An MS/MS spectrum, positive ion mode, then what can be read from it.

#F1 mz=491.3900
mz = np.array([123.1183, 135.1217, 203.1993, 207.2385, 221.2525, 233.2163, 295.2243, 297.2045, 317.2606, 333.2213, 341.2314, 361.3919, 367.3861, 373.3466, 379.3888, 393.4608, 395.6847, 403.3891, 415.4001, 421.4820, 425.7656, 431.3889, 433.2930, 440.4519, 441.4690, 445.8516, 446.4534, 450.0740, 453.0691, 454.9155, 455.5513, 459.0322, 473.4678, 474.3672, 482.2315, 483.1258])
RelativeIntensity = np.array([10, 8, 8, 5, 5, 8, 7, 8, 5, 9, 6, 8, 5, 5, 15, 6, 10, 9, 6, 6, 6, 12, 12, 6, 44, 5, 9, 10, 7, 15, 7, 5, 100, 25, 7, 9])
Neutral losses: NH3 to 474.3672. Low-mass fragments fit 123.1183 C9H15+. No confident formula. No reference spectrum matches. Elutes at 65.1 min.

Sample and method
Organism or sample type: Mus musculus
Instrument: LTQ Orbitrap Velos
Preparation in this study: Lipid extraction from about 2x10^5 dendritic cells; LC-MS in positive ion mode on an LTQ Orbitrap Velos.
Treatment: West Nile virus wild type (WNV-NY)
Material: dendritic cells
Time: 8 h
Method: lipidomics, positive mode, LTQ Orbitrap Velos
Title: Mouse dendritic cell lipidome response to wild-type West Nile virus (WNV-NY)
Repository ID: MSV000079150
